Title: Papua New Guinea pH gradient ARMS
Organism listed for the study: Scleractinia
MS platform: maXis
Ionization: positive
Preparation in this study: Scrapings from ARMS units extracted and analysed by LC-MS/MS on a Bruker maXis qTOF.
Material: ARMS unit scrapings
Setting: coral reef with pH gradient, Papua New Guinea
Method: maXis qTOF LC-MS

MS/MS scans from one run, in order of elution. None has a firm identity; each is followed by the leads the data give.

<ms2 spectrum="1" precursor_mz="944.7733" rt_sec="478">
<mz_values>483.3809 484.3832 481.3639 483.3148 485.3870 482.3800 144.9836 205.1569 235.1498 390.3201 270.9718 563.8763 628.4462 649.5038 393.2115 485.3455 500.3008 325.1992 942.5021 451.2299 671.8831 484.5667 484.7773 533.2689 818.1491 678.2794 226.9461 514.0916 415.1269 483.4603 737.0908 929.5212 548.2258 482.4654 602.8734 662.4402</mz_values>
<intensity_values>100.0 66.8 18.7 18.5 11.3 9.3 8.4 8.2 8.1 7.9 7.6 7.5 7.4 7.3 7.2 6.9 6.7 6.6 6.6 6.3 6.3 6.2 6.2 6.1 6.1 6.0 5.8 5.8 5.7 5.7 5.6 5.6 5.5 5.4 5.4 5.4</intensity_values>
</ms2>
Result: Tentative composition C61H102NO6+.
Fragment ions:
m/z 205.1569 C14H21O+
m/z 235.1498 C18H19+
m/z 325.1992 C18H29O5+
m/z 390.3201 C21H44NO5+
m/z 451.2299 C31H31O3+
m/z 481.3639 C32H49O3+
m/z 482.4654 C34H60N+
m/z 483.3148 C30H43O5+
m/z 483.3809 C32H51O3+
m/z 483.4603 C34H59O+
m/z 485.3455 C34H45O2+
m/z 500.3008 C29H42NO6+
m/z 662.4402 C41H60NO6+

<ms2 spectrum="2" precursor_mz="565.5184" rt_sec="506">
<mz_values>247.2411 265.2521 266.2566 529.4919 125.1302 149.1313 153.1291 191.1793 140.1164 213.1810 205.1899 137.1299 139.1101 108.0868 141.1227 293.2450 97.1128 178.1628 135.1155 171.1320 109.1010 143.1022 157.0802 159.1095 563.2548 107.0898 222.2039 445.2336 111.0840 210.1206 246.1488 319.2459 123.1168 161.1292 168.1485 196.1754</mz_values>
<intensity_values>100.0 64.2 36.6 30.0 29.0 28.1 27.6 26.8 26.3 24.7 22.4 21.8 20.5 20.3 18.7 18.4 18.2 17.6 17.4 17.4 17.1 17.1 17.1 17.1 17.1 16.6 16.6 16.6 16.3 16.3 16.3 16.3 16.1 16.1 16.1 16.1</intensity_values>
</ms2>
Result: Tentative composition C36H69O4+.

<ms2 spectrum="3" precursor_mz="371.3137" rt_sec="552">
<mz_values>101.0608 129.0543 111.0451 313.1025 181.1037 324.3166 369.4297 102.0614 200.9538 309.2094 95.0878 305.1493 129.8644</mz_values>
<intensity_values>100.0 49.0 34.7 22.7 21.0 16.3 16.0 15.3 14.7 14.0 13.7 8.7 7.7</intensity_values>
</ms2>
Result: [M+H]+ of C22H42O4; best candidate, uncertain: Di(2-ethylhexyl) adipate, CCCCC(CC)COC(=O)CCCCC(=O)OCC(CC)CCCC.
Possible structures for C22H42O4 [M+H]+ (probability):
Di(2-ethylhexyl) adipate, CCCCC(CC)COC(=O)CCCCC(=O)OCC(CC)CCCC 0.51
Dioctyl adipate, CCCCCCCCOC(=O)CCCCC(=O)OCCCCCCCC 0.10
none of these 0.39
Fragment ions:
m/z 101.0608 C5H9O2+
m/z 111.0451 C6H7O2+
m/z 129.0543 C6H9O3+
